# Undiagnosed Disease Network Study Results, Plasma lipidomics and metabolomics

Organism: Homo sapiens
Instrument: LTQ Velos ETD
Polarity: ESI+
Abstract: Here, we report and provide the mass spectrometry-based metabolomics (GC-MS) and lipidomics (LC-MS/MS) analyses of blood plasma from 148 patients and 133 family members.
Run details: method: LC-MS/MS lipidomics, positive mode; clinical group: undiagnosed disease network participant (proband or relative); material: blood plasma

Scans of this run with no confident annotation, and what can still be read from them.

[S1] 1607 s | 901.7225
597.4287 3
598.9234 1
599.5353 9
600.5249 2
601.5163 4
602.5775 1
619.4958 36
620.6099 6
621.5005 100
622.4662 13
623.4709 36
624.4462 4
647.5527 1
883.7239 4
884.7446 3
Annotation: Composition C57H98NaO6+; not identified further. A better scan would help confirm this.

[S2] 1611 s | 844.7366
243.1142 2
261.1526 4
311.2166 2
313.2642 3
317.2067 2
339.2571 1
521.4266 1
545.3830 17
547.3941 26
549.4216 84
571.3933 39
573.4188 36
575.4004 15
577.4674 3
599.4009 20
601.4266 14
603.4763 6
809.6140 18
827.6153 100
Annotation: Composition C53H98NO6+; not identified further. A better scan would help confirm this. Some main peaks are unassigned, so the spectrum may be mixed.

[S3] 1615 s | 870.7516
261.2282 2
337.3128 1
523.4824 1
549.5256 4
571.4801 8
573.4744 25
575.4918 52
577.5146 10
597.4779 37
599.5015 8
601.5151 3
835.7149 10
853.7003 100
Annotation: Ion formula probably C55H100NO6+.

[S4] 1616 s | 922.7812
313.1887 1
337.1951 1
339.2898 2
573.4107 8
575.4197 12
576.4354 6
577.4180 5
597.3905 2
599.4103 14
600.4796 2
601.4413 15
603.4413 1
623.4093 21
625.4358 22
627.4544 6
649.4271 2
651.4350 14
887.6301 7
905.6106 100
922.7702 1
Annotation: Composition C59H104NO6+; not identified further. A better scan would help confirm this. Some main peaks are unassigned, so the spectrum may be mixed.

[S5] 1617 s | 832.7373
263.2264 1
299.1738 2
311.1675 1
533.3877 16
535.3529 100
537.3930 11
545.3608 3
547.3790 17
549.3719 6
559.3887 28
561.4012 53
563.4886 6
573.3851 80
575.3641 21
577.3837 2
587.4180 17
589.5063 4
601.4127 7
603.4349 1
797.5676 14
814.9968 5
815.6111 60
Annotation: Ion formula probably C52H98NO6+. A better scan would help confirm this. Some main peaks are unassigned, so the spectrum may be mixed.

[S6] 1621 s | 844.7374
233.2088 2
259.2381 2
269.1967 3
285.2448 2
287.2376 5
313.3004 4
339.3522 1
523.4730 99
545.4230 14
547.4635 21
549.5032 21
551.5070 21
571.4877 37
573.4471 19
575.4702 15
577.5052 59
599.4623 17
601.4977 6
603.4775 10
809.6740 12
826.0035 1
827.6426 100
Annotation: Composition C53H98NO6+; not identified further.

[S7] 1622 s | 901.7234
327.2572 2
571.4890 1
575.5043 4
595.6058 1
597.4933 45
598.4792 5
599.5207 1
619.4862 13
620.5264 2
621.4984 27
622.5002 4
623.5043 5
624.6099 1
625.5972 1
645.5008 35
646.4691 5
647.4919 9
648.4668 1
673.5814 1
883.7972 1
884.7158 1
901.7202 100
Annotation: Composition C57H98NaO6+; not identified further. A better scan would help confirm this.

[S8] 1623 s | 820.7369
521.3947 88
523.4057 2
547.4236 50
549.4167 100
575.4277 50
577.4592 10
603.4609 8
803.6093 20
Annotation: Composition C51H98NO6+; not identified further. A better scan would help confirm this. Some main peaks are unassigned, so the spectrum may be mixed.

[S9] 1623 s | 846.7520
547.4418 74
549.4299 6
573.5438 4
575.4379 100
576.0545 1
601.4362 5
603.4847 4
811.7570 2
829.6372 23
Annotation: Composition C53H100NO6+; not identified further. A better scan would help confirm this. Some main peaks are unassigned, so the spectrum may be mixed.

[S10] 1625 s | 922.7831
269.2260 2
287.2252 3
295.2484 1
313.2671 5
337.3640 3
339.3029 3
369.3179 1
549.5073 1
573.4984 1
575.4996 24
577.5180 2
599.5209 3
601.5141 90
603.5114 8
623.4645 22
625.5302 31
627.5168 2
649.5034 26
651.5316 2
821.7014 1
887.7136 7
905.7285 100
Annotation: Ion formula probably C59H104NO6+. A better scan would help confirm this.

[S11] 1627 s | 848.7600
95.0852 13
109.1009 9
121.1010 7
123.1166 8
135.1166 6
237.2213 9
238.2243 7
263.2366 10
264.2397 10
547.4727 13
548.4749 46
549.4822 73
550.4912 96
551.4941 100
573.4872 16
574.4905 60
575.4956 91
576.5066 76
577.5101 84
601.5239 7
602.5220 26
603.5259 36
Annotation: Ion formula probably C53H100NO6+. The selected precursor is its M+2 isotope peak.

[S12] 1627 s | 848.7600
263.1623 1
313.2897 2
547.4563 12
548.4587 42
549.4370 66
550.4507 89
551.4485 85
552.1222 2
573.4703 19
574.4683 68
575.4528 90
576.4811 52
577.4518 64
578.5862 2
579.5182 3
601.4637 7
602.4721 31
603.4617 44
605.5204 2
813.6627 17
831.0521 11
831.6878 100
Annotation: Ion formula probably C53H100NO6+. The selected precursor is its M+2 isotope peak.

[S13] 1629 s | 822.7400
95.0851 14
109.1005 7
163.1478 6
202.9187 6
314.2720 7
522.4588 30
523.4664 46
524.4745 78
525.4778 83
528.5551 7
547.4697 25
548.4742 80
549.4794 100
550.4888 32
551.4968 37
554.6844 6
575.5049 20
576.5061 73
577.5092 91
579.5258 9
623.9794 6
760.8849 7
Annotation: Low-mass fragments fit 163.1478 C12H19+, 109.1005 C8H13+, 95.0851 C7H11+.

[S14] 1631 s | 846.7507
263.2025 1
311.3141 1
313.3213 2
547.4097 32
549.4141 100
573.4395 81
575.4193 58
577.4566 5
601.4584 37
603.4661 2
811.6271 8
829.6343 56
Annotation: Ion formula probably C53H100NO6+.

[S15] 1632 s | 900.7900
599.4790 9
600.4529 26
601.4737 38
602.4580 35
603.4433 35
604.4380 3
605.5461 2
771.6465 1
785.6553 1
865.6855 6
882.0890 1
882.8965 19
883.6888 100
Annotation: Ion formula probably C57H104NO6+. The selected precursor is its M+2 isotope peak.

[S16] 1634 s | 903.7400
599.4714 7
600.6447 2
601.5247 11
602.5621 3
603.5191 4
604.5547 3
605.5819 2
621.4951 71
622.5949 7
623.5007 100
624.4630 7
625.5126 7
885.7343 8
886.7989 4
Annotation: Ion C57H100NaO6+, likely [M+Na]+ of C57H100O6; structure open. A better scan would help confirm this.

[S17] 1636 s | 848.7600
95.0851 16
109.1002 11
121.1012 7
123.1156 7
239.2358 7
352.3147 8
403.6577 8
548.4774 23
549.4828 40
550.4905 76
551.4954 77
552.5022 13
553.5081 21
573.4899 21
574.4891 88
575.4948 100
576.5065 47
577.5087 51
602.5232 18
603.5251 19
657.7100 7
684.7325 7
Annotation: Composition C53H100NO6+; not identified further. The selected precursor is its M+2 isotope peak.

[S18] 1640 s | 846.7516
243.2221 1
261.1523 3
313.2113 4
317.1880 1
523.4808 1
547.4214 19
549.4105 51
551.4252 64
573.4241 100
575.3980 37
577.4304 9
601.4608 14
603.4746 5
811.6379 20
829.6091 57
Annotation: Composition C53H100NO6+; not identified further. A better scan would help confirm this. Some main peaks are unassigned, so the spectrum may be mixed.

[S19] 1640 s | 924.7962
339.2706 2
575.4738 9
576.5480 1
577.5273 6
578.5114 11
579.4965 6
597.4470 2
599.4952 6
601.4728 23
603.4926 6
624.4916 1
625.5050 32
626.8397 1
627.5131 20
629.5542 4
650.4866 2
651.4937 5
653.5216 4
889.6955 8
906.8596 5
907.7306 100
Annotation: Composition C59H106NO6+; not identified further. A better scan would help confirm this. Some main peaks are unassigned, so the spectrum may be mixed.

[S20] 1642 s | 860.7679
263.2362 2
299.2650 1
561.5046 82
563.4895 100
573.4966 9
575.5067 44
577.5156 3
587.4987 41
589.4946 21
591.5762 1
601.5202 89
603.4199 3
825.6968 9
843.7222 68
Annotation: Composition C54H102NO6+; not identified further. A better scan would help confirm this.

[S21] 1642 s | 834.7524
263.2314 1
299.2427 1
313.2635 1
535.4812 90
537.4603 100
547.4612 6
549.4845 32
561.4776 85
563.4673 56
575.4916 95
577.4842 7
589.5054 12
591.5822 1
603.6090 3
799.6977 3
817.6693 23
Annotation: Ion formula probably C52H100NO6+.

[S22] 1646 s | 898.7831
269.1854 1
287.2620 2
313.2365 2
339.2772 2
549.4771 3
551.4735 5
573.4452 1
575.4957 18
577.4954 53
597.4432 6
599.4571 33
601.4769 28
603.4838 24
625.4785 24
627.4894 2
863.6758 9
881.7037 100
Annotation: Ion formula probably C57H104NO6+. Some main peaks are unassigned, so the spectrum may be mixed.
